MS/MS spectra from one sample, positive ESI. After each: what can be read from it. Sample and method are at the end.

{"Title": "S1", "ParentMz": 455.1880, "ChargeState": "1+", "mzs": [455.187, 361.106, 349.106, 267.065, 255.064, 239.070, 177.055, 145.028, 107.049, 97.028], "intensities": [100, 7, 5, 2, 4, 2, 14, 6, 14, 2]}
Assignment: Small ions: 107.049 C7H7O+, 97.028 C5H5O2+. Elutes at 96 s.

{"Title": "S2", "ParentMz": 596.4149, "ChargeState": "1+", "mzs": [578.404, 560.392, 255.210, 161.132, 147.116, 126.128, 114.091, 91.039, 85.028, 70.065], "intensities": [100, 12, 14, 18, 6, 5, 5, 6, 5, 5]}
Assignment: C33H58NO8+; most likely C33H57NO8 as [M+H]+. No structure assigned. Estimated probability 0.89. Elutes at 103 s.
Peak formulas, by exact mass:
- 578.404 C33H56NO7+ (loss of H2O)
- 255.210 C19H27+
- 161.132 C12H17+
- 126.128 C8H16N+
- 114.091 C6H12NO+
- 91.039 C3H7O3+
- 85.028 C4H5O2+
- 70.065 C4H8N+
Chance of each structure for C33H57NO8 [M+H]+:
- Jurubin, CC(CCC1(O)OC2CC3C4CCC5CC(N)CCC5(C)C4CCC3(C)C2C1C)COC1OC(CO)C(O)C(O)C1O, p=14%
- CC1CCC2(NC1)OC1CC3C4CCC5CC(OC(O)C(O)C(O)C(O)C(O)CO)CCC5(C)C4CCC3(C)C1C2C (in silico), p=9%
- none of these, p=77%

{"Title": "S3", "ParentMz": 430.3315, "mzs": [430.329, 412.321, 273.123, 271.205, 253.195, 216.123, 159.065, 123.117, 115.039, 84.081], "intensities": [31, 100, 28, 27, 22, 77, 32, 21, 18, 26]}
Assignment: C27H44NO3+; most likely C27H43NO3 as [M+H]+. No structure assigned. Estimated probability 0.82. Elutes at 81 s.
Peak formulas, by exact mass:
- 430.329 precursor
- 412.321 C27H42NO2+ (loss of H2O)
- 271.205 C19H27O+
- 253.195 C19H25+
- 115.039 C5H7O3+
- 84.081 C5H10N+
Chance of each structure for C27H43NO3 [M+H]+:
- CC1CNC2(OC3CC4C5CCC6CC(=O)CCC6(C)C5CCC4(C)C3C2C)C(O)C1 (in silico), p=9%
- CC1C(CCC(C=O)CN)OC2CC3C4CC=C5CC(O)CCC5(C)C4CCC3(C)C21, p=4%
- none of these, p=87%

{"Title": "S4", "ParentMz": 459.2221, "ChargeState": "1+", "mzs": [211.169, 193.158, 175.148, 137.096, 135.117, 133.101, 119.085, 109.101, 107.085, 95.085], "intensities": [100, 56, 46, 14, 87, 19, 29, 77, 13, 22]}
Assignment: [M+H]+ of C22H34O10; a weak lead is CC1=CC(=O)CC(C)(C)C1CCC(C)OC1OC(COC(=O)CC(=O)O)C(O)C(O)C1O or something close to it. Class: Fatty Acyls. Estimated probability 0.52. Elutes at 115 s.
Peak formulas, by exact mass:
- 211.169 C13H23O2+
- 193.158 C13H21O+
- 175.148 C13H19+
- 137.096 C9H13O+
- 119.085 C9H11+
- 109.101 C8H13+
- 107.085 C8H11+
- 95.085 C7H11+
Chance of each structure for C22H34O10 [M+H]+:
- CC1=CC(=O)CC(C)(C)C1CCC(C)OC1OC(COC(=O)CC(=O)O)C(O)C(O)C1O, p=40%
- none of these, p=60%

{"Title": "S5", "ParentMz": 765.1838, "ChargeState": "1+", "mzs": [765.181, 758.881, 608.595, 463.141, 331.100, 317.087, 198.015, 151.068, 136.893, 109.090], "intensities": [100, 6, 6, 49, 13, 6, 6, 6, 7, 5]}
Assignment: Likely quercetin 3-(2G-xylosylrutinoside), CC1OC(OCC2OC(Oc3c(-c4ccc(O)c(O)c4)oc4cc(O)cc(O)c4c3=O)C(OC3OCC(O)C(O)C3O)C(O)C2O)C(O)C(O)C1O or a close isomer (C32H38O20, [M+Na]+). Estimated probability 0.72. Elutes at 46 s.
Peak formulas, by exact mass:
- 765.181 precursor
- 463.141 C17H28NaO13+
- 331.100 C12H20NaO9+
- 317.087 C13H17O9+
Chance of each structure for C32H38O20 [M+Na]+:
- Helicianeoide B, CC1OC(Oc2c(-c3ccc(O)c(O)c3)oc3cc(O)cc(O)c3c2=O)C(OC2OC(COC3OCC(O)C(O)C3O)C(O)C(O)C2O)C(O)C1O, p=11%
- CC1OC(OCC2OC(Oc3c(-c4ccc(O)c(O)c4)oc4cc(O)cc(O)c4c3=O)C(OC3OCC(O)(CO)C3O)C(O)C2O)C(O)C(O)C1O, p=8%
- quercetin 3-(2G-xylosylrutinoside), CC1OC(OCC2OC(Oc3c(-c4ccc(O)c(O)c4)oc4cc(O)cc(O)c4c3=O)C(OC3OCC(O)C(O)C3O)C(O)C2O)C(O)C(O)C1O, p=7%
- Quercetin 3-O-xylosyl-rutinoside, CC1OC(OCC2OC(Oc3c(-c4ccc(O)c(O)c4)oc4cc(O)cc(O)c4c3=O)C(O)C(O)C2O)C(O)C(OC2OC(CO)C(O)C2O)C1O, p=4%
- CC1OC(OCC2OC(Oc3c(-c4ccc(O)c(O)c4)oc4cc(O)cc(O)c4c3=O)C(O)C(OC3OCC(O)(CO)C3O)C2O)C(O)C(O)C1O, p=4%
- none of these, p=66%

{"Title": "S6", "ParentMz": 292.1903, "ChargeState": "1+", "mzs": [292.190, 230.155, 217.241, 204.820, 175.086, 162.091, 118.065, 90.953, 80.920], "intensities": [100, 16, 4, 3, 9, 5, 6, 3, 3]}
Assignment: Small ions: 162.091 C10H12NO+, 118.065 C8H8N+. Elutes at 92 s.

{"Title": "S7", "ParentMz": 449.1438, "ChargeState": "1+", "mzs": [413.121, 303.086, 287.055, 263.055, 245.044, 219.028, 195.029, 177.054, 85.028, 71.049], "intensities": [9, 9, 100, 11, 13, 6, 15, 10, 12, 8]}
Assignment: C22H25O10+; most likely C22H24O10 as [M+H]+. No structure assigned. Estimated probability 0.83. Elutes at 94 s.
Peak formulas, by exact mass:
- 303.086 C16H15O6+
- 287.055 C15H11O6+
- 263.055 C13H11O6+
- 245.044 C13H9O5+
- 219.028 C11H7O5+
- 195.029 C9H7O5+
- 177.054 C10H9O3+
- 85.028 C4H5O2+
- 71.049 C4H7O+

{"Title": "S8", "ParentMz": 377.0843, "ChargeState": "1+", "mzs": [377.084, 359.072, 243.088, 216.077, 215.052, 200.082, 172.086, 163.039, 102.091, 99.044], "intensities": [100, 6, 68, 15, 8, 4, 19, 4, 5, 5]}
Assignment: Ion formula C16H18NaO9+; adduct and structure open. A better scan would help confirm this. Elutes at 39 s.

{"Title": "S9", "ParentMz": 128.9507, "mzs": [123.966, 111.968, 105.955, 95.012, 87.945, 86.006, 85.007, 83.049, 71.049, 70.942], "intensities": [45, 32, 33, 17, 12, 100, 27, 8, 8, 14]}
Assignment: No confident match or formula. Elutes at 70 s.

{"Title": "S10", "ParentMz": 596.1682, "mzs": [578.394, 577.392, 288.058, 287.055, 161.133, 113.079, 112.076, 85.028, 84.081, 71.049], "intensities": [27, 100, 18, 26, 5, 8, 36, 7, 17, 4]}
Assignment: Small ions: 112.076 C6H10NO+, 85.028 C4H5O2+, 84.081 C5H10N+. Elutes at 85 s.

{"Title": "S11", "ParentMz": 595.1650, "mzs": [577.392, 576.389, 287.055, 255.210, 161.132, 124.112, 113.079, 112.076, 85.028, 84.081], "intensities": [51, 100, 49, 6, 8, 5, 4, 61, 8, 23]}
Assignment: Small ions: 161.132 C12H17+, 124.112 C8H14N+, 112.076 C6H10NO+, 85.028 C4H5O2+, 84.081 C5H10N+. Elutes at 83 s.

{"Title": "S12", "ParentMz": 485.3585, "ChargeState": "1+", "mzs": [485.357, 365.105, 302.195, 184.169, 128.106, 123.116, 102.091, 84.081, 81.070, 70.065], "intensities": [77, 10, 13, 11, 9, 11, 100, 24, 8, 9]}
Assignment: Tentatively CC1(C)CC(OC(=O)CCC(=O)OC2CC(C)(C)N(CCO)C(C)(C)C2)CC(C)(C)N1CCO (C26H48N2O6, [M+H]+). Estimated probability 0.70. Elutes at 37 s.
Peak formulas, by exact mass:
- 485.357 precursor
- 302.195 C15H28NO5+
- 184.169 C11H22NO+
- 128.106 C7H14NO+
- 102.091 C5H12NO+
- 84.081 C5H10N+
- 81.070 C6H9+
- 70.065 C4H8N+
Chance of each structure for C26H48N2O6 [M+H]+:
- CC1(C)CC(OC(=O)CCC(=O)OC2CC(C)(C)N(CCO)C(C)(C)C2)CC(C)(C)N1CCO, p=70%
- CCON1C(C)(C)CC(OC(=O)CCC(=O)OC2CC(C)(C)N(OCC)C(C)(C)C2)CC1(C)C, p=4%
- none of these, p=26%

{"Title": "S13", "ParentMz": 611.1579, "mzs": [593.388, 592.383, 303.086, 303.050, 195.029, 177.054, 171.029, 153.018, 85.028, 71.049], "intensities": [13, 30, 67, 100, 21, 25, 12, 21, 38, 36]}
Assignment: Ion formula probably C27H31O16+. The call may need more than this one scan. Estimated probability 0.57. Elutes at 91 s.
Peak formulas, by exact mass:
- 303.086 C16H15O6+
- 303.050 C15H11O7+
- 195.029 C9H7O5+
- 177.054 C10H9O3+
- 171.029 C7H7O5+
- 153.018 C7H5O4+
- 85.028 C4H5O2+
- 71.049 C4H7O+

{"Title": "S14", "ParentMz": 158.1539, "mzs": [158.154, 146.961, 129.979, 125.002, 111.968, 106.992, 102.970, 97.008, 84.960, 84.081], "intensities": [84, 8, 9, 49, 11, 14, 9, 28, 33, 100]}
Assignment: C9H20NO+; most likely C9H19NO as [M+H]+. No structure assigned. Elutes at 35 s.

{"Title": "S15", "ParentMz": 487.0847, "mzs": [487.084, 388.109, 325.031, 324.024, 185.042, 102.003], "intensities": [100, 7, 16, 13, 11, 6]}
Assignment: [M+Na]+ of C21H20O12; a weak lead is Hyperoside, O=c1c(OC2OC(CO)C(O)C(O)C2O)c(-c2ccc(O)c(O)c2)oc2cc(O)cc(O)c12 or something close to it. Class: Flavonoids. Estimated probability 0.63. Elutes at 68 s.
Peak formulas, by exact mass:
- 487.084 precursor
- 325.031 C15H10NaO7+
- 324.024 C15H9NaO7+•
- 185.042 C6H10NaO5+
Chance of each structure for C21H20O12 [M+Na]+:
- Hyperoside, O=c1c(OC2OC(CO)C(O)C(O)C2O)c(-c2ccc(O)c(O)c2)oc2cc(O)cc(O)c12, p=34%
- O=c1c(OC2OC(CO)C(O)C(O)C2O)c(-c2ccc(O)cc2O)oc2cc(O)cc(O)c12, p=10%
- O=c1c(OC2OC(CO)C(O)C(O)C2O)c(-c2cc(O)cc(O)c2)oc2cc(O)cc(O)c12, p=8%
- Isoquercitroside, O=c1c(OC2OC(C(O)CO)C(O)C2O)c(-c2ccc(O)c(O)c2)oc2cc(O)cc(O)c12, p=8%
- Spiraeoside, O=c1c(O)c(-c2ccc(OC3OC(CO)C(O)C(O)C3O)c(O)c2)oc2cc(O)cc(O)c12, p=8%
- none of these, p=32%

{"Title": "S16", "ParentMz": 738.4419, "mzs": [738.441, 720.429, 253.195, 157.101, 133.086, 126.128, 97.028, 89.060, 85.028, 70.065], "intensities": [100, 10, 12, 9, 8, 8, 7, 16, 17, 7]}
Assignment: [M+H]+ of C39H63NO12; a weak lead is CC1CCC2(NC1)OC1CC3C4CC=C5CC(OC6OC(CO)C(O)C(OC7OC(CO)C(O)C(O)C7O)C6O)CCC5(C)C4CCC3(C)C1C2C or something close to it. Class: Steroids and steroid derivatives. Estimated probability 0.51. Elutes at 119 s.
Peak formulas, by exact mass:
- 738.441 precursor
- 720.429 C39H62NO11+ (loss of H2O)
- 253.195 C19H25+
- 157.101 C12H13+
- 126.128 C8H16N+
- 97.028 C5H5O2+
- 89.060 C4H9O2+
- 85.028 C4H5O2+
- 70.065 C4H8N+
Chance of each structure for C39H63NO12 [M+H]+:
- CC1CCC2(NC1)OC1CC3C4CC=C5CC(OC6OC(CO)C(O)C(OC7OC(CO)C(O)C(O)C7O)C6O)CCC5(C)C4CCC3(C)C1C2C, p=21%
- CC1CCC2(NC1)OC1CC3C4CC=C5CC(OC6OC(CO)C(OC7OC(CO)C(O)C(O)C7O)C(O)C6O)CCC5(C)C4CCC3(C)C1C2C (in silico), p=6%
- none of these, p=73%

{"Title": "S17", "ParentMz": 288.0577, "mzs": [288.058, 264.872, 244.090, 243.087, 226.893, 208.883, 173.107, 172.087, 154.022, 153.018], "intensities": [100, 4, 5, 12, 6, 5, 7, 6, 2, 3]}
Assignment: No confident match or formula. Elutes at 55 s.

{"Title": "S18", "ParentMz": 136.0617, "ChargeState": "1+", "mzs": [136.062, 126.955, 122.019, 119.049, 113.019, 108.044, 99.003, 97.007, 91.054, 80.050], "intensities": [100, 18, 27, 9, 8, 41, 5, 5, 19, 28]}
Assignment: Ion formula probably C5H6N5+. Elutes at 34 s.

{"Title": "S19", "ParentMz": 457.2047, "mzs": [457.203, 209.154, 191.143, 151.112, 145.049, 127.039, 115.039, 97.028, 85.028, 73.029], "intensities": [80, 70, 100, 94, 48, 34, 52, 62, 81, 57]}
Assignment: Small ions: 151.112 C10H15O+, 145.049 C6H9O4+, 127.039 C6H7O3+, 115.039 C5H7O3+, 97.028 C5H5O2+, 85.028 C4H5O2+, 73.029 C3H5O2+. Ranked ion formulas (unconfirmed): C20H34NaO10+, score 0.28. Elutes at 110 s.

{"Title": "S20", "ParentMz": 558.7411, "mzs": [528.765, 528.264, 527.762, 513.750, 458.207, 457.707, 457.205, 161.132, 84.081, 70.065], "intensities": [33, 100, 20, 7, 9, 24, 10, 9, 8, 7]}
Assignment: Small ions: 161.132 C12H17+, 84.081 C5H10N+, 70.065 C4H8N+. Elutes at 120 s.

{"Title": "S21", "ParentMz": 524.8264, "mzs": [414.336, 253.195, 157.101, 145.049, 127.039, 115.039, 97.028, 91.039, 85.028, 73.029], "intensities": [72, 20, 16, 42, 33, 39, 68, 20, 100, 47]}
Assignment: Small ions: 157.101 C12H13+, 145.049 C6H9O4+, 127.039 C6H7O3+, 115.039 C5H7O3+, 97.028 C5H5O2+, 91.039 C3H7O3+, 85.028 C4H5O2+, 73.029 C3H5O2+. Elutes at 118 s.

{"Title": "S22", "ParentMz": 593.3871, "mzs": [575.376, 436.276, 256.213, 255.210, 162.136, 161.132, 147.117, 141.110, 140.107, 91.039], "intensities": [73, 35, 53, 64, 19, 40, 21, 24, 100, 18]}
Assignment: C33H54NO8+; most likely C33H53NO8 as [M+H]+. No structure assigned. The selected precursor is its M+1 isotope peak. Estimated probability 0.89. Elutes at 114 s.

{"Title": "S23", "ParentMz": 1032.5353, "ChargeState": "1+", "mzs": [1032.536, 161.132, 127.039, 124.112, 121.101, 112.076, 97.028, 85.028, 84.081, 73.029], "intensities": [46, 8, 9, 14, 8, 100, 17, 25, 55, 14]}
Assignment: Ion formula probably C50H82NO21+. This ion alone may not settle the call. Estimated probability 0.78. Elutes at 84 s.
Peak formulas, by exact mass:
- 1032.536 precursor
- 161.132 C12H17+
- 127.039 C6H7O3+
- 124.112 C8H14N+
- 112.076 C6H10NO+
- 97.028 C5H5O2+
- 85.028 C4H5O2+
- 84.081 C5H10N+
- 73.029 C3H5O2+

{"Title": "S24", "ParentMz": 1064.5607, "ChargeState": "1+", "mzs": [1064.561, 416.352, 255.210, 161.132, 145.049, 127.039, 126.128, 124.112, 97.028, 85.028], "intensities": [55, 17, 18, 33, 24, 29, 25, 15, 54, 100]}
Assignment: [M+H]+ of C51H85NO22; a weak lead is CC1CCC2(NC1)OC1CC3C4CCC5CC(OC6OC(CO)C(OC7OC(CO)C(O)C(OC8OC(CO)C(O)C(O)C8O)C7OC7OC(CO)C(O)C(O)C7O)C(O)C6O)CCC5(C)C4CCC3(C)C1C2C or something close to it. Estimated probability 0.52. Elutes at 121 s.
Peak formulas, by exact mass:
- 1064.561 precursor
- 416.352 C27H46NO2+
- 255.210 C19H27+
- 161.132 C12H17+
- 145.049 C6H9O4+
- 127.039 C6H7O3+
- 126.128 C8H16N+
- 124.112 C8H14N+
- 97.028 C5H5O2+
- 85.028 C4H5O2+

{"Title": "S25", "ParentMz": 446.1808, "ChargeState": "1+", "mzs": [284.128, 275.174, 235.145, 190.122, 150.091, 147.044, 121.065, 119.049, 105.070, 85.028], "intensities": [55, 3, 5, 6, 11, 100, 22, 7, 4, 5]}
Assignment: [M+H]+ of C23H27NO8; a weak lead is O=C(C=Cc1ccc(OC2OC(CO)C(O)C(O)C2O)cc1)NCCc1ccc(O)cc1 or something close to it. Estimated probability 0.52. Elutes at 52 s.
Peak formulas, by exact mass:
- 284.128 C17H18NO3+
- 190.122 C12H16NO+
- 150.091 C9H12NO+
- 147.044 C9H7O2+
- 121.065 C8H9O+
- 119.049 C8H7O+
- 85.028 C4H5O2+
Chance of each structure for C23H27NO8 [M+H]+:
- O=C(C=Cc1ccc(O)cc1)NCCc1ccc(OC2OC(CO)C(O)C(O)C2O)cc1, p=30%
- O=C(C=Cc1ccc(OC2OC(CO)C(O)C(O)C2O)cc1)NCCc1ccc(O)cc1, p=30%
- none of these, p=40%

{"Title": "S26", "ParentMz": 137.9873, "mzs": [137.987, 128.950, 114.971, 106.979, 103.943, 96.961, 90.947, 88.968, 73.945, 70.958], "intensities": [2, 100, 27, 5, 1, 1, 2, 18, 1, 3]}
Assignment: Likely inorganic or metal-containing ion. Estimated probability 0.80. Elutes at 89 s.

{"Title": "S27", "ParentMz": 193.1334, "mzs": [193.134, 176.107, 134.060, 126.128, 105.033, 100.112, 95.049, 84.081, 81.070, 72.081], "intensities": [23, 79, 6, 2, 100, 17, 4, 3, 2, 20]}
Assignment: Tentatively Aminobutyl benzamide, NCCCCNC(=O)c1ccccc1 (C11H16N2O, [M+H]+). Class: Benzene and substituted derivatives. Estimated probability 0.67. Elutes at 37 s.
Peak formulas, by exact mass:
- 193.134 precursor
- 176.107 C11H14NO+ (loss of NH3)
- 134.060 C8H8NO+ (loss of C3H9N)
- 105.033 C7H5O+ (loss of C4H12N2)
- 100.112 C6H14N+ (loss of C5H3NO)
- 72.081 C4H10N+
Chance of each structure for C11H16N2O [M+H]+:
- Aminobutyl benzamide, NCCCCNC(=O)c1ccccc1, p=67%
- none of these, p=33%

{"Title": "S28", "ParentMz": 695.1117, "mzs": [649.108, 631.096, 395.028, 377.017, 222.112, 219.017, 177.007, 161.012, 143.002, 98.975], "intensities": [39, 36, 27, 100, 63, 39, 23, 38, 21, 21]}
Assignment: Mass differences fit CH2O2 + H2O to 631.096. Elutes at 56 s.

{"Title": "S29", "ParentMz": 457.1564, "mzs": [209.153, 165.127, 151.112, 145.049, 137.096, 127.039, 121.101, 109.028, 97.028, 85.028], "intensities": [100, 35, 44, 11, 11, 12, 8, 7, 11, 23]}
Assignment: Ion formula probably C17H29O14+. A better scan would help confirm this. Estimated probability 0.89. Elutes at 105 s.
Peak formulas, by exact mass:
- 209.153 C13H21O2+
- 165.127 C11H17O+
- 151.112 C10H15O+
- 145.049 C6H9O4+
- 137.096 C9H13O+
- 127.039 C6H7O3+
- 109.028 C6H5O2+
- 97.028 C5H5O2+
- 85.028 C4H5O2+

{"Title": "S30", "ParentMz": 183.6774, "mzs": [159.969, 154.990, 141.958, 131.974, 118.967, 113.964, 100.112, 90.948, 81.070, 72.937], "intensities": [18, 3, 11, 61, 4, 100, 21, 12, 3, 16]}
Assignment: Likely inorganic or metal-containing ion. Estimated probability 0.65. Elutes at 86 s.

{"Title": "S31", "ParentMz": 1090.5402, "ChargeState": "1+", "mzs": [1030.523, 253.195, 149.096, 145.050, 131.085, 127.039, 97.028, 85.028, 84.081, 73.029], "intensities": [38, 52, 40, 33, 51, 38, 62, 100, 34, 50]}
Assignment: Small ions: 149.096 C10H13O+, 145.050 C6H9O4+, 131.085 C10H11+, 127.039 C6H7O3+, 97.028 C5H5O2+, 85.028 C4H5O2+, 84.081 C5H10N+, 73.029 C3H5O2+. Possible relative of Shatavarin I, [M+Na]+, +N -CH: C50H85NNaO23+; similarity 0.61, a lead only. Elutes at 118 s.

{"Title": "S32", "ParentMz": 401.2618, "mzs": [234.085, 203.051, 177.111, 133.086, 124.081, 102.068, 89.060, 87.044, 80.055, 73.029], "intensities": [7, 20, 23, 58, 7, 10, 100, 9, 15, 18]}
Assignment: Small ions: 89.060 C4H9O2+, 87.044 C4H7O2+, 73.029 C3H5O2+. Elutes at 96 s.

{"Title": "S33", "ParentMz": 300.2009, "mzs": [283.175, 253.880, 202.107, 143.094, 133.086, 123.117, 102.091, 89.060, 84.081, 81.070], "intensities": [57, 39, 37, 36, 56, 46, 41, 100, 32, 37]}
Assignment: Ion formula probably C12H30NO7+. A better scan would help confirm this. Estimated probability 0.83. Elutes at 38 s.
Peak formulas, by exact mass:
- 283.175 C12H27O7+ (loss of NH3)
- 202.107 C9H16NO4+ (loss of C3H14O3)
- 89.060 C4H9O2+
- 81.070 C6H9+

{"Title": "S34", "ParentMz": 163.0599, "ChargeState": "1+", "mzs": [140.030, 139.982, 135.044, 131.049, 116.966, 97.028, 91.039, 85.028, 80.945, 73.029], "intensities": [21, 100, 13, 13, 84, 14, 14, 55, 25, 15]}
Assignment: Ion formula C6H11O5+; adduct and structure open. Much of the strong signal is not assigned to this ion. Elutes at 88 s.

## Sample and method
Organisms in the study include: Homo sapiens, Solanum lycopersicum
MS platform: Q Exactive
Preparation in this study: Extraction in 70/30 MeOH/water, Oasis HLB SPE, resuspended with amitriptyline internal standard. UHPLC Kinetex C18 or C18 polar column, water/acetonitrile with formic acid, Q Exactive positive mode, data-dependent MS2.
Sample: method: C18-RTshift chromatography, positive mode, Q Exactive; extract: 70/30 methanol/water, SPE; group: mixture percent fecal 1_fecal 2_tomato_serum: 25_0_75_0; material: mixture of extracts
Dataset: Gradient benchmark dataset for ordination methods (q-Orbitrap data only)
